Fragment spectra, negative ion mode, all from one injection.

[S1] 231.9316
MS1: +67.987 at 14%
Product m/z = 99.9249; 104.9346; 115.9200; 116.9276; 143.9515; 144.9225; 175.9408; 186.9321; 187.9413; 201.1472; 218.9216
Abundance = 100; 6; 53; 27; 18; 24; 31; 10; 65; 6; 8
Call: Reads as inorganic or metal-containing ion. Retention 27 s. Collision energy 57.

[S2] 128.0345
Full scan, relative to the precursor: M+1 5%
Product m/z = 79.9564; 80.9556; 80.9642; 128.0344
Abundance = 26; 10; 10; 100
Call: Best ion formula, uncertain: C5H6NO3-. Retention 27 s. Collision energy 57.

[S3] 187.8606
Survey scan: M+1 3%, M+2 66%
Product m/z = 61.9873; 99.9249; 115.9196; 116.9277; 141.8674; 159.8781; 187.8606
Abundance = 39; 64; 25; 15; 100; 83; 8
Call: Reads as inorganic or metal-containing ion. Retention 28 s. Collision energy 57.

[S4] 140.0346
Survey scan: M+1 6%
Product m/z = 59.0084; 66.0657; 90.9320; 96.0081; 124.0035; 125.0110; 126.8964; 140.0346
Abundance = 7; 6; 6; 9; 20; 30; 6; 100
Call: C6H6NO3-; most likely C6H7NO3 as [M-H]-. No structure assigned. Retention 28 s. Collision energy 57.
Annotated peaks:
  96.0081 C4H2NO2- loss of C2H4O
  140.0346 C6H6NO3- precursor

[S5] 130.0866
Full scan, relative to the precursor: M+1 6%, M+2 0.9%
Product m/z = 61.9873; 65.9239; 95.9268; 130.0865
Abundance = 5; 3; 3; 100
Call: Best ion formula, uncertain: C6H12NO2-. Retention 29 s. Collision energy 57.

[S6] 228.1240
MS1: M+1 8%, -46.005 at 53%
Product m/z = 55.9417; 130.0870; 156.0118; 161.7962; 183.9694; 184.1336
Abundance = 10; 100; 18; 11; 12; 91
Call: Best ion formula, uncertain: C11H18NO4-. Retention 30 s. Collision energy 57.
Annotated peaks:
  130.0870 C6H12NO2- loss of C5H6O2
  184.1336 C10H18NO2- loss of CO2

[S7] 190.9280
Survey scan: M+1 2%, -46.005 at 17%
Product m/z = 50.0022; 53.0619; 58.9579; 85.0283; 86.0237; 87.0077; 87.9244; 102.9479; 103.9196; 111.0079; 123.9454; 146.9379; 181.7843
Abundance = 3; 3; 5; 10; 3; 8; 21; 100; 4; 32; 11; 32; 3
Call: Reads as inorganic or metal-containing ion. Retention 31 s. Collision energy 57.

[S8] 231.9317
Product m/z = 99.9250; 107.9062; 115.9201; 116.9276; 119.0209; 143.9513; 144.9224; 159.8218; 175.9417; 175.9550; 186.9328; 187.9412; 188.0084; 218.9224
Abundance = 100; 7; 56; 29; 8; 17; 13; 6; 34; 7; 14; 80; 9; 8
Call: Reads as inorganic or metal-containing ion. Retention 31 s. Collision energy 57.

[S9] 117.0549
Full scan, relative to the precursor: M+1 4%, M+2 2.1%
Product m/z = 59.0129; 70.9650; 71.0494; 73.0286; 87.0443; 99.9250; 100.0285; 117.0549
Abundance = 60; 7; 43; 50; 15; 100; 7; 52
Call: Ion formula C5H9O3-; adduct and structure open. Retention 33 s. Collision energy 57.
Annotated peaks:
  59.0129 C2H3O2- loss of C3H6O
  71.0494 C4H7O- loss of CH2O2
  73.0286 C3H5O2- loss of C2H4O
  87.0443 C4H7O2- loss of CH2O
  117.0549 C5H9O3- precursor

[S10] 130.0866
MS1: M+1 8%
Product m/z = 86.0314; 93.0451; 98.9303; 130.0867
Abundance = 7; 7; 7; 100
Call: Best ion formula, uncertain: C6H12NO2-. Retention 33 s. Collision energy 57.

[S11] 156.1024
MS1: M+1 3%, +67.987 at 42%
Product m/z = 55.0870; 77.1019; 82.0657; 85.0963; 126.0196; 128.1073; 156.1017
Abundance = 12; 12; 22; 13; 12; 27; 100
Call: Best ion formula, uncertain: C8H14NO2-. A better scan would help confirm this. Retention 34 s. Collision energy 57.

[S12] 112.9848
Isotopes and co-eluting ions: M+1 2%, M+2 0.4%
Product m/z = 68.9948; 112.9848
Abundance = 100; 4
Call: Likely Trifluoroacetic acid, O=C(O)C(F)(F)F (C2HF3O2, [M-H]-). Likely class: Carboxylic acids and derivatives. A better scan would help confirm this. Retention 34 s. Collision energy 57.
Ranked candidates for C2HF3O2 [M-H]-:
  Trifluoroacetic acid, O=C(O)C(F)(F)F: 78%
  other: 22%
Annotated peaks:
  68.9948 CF3- loss of CO2
  112.9848 C2F3O2- precursor

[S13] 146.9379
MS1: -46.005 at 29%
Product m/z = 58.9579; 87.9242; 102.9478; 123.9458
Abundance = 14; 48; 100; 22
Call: Reads as inorganic or metal-containing ion. Retention 34 s. Collision energy 57.

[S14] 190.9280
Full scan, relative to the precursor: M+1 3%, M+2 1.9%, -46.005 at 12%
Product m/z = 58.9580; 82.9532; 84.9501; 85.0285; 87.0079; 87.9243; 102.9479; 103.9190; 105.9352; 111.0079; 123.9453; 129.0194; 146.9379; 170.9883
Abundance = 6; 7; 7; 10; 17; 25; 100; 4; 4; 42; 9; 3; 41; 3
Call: Reads as inorganic or metal-containing ion. Retention 35 s. Collision energy 57.

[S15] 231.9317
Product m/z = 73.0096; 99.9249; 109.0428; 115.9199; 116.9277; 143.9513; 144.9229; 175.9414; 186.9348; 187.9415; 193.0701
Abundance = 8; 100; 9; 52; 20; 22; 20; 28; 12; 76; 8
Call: Reads as inorganic or metal-containing ion. Retention 35 s. Collision energy 57.

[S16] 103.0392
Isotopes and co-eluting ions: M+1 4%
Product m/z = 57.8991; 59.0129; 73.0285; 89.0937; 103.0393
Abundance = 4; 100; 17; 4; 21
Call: Best ion formula, uncertain: C4H7O3-. Retention 36 s. Collision energy 57.
Annotated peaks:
  59.0129 C2H3O2- loss of C2H4O
  73.0285 C3H5O2- loss of CH2O
  103.0393 C4H7O3- precursor

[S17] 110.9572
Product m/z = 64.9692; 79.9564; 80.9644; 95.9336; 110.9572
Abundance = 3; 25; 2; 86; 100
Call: Tentatively (sulfanylsulfonyl)methane, CS(=O)(=O)S (CH4O2S2, [M-H]-). Retention 36 s. Collision energy 57.
Ranked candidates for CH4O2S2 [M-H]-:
  (sulfanylsulfonyl)methane, CS(=O)(=O)S: 53%
  sulfinosulfanylmethane, CSS(=O)O: 14%
  other: 33%

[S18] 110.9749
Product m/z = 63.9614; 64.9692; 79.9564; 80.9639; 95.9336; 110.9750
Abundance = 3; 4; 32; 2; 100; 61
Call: Reads as inorganic or metal-containing ion. The spectrum may be mixed. Retention 37 s. Collision energy 57.

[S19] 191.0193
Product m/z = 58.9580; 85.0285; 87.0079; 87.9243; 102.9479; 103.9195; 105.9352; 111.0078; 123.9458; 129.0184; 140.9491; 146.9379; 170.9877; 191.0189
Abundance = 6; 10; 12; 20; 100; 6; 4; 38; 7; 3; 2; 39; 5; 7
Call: Ion formula C6H7O7-; adduct and structure open. Much of the strong signal is not assigned to this ion. The spectrum may be mixed. Retention 38 s. Collision energy 57.

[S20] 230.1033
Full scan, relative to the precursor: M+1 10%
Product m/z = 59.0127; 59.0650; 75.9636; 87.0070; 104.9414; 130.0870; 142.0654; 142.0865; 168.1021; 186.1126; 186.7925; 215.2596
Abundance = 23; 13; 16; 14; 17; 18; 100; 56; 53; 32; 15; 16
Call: C10H16NO5-; most likely C10H17NO5 as [M-H]-. No structure assigned. Retention 38 s. Collision energy 57.
Annotated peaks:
  59.0127 C2H3O2-
  87.0070 C3H3O3-
  130.0870 C6H12NO2-
  142.0865 C7H12NO2- loss of C3H4O3
  168.1021 C9H14NO2- loss of CH2O3
  186.1126 C9H16NO3- loss of CO2

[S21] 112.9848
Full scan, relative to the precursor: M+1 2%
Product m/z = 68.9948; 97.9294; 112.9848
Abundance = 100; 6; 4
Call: Likely Trifluoroacetic acid, O=C(O)C(F)(F)F (C2HF3O2, [M-H]-). Likely class: Carboxylic acids and derivatives. Retention 38 s. Collision energy 57.
Ranked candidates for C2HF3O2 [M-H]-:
  Trifluoroacetic acid, O=C(O)C(F)(F)F: 82%
  other: 18%
Annotated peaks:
  68.9948 CF3- loss of CO2
  112.9848 C2F3O2- precursor

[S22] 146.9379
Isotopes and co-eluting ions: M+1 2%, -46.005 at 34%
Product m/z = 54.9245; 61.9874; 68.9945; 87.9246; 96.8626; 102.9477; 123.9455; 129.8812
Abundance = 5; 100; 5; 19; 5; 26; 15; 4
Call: Reads as inorganic or metal-containing ion. Retention 39 s. Collision energy 57.

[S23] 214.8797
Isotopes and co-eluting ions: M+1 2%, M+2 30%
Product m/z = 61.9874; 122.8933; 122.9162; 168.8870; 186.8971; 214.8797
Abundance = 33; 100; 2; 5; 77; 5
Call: Reads as inorganic or metal-containing ion. Retention 39 s. Collision energy 57.

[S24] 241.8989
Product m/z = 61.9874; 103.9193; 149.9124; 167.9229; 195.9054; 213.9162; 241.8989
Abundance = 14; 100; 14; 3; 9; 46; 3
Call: Reads as inorganic or metal-containing ion. Retention 39 s. Collision energy 57.

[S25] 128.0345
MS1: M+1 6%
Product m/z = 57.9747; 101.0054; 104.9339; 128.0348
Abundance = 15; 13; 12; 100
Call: Best ion formula, uncertain: C5H6NO3-. A better scan would help confirm this. Retention 40 s. Collision energy 57.

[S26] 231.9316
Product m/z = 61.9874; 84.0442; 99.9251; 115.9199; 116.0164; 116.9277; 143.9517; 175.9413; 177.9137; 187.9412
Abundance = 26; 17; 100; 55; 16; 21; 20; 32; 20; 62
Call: Reads as inorganic or metal-containing ion. Retention 40 s. Collision energy 57.

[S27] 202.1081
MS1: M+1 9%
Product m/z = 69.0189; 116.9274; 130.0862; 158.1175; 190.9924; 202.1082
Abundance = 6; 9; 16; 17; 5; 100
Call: C9H16NO4-; most likely C9H17NO4 as [M-H]-. No structure assigned. Retention 41 s. Collision energy 57.
Ranked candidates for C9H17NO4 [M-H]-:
  N-Lactoyl-leucine (N-Lac-Leu), CC(C)CC(NC(=O)C(C)O)C(=O)O: 14%
  other: 86%
Annotated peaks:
  130.0862 C6H12NO2- loss of C3H4O2
  158.1175 C8H16NO2- loss of CO2
  202.1082 C9H16NO4- precursor

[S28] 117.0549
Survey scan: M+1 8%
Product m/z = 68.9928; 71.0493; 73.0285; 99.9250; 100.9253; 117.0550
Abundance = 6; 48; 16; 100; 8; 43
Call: Ion formula C5H9O3-; adduct and structure open. Retention 42 s. Collision energy 57.

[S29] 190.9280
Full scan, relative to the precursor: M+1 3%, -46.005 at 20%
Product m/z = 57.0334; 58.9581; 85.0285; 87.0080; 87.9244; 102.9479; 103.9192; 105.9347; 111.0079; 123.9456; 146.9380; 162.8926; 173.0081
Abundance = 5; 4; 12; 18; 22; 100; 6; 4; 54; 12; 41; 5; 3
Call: Reads as inorganic or metal-containing ion. Retention 42 s. Collision energy 57.

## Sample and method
Acquired on: Thermo Q Exactive HF hybrid Orbitrap
Run details: dose: 20 µM; material: bacterial growth medium; treatment: vehicle (DMSO); medium: Brain Heart Infusion; run type: medium control; chromatography: HILIC; ACQUITY UPLC BEH Amide (150 x 2.1mm,1.7um)
Dataset: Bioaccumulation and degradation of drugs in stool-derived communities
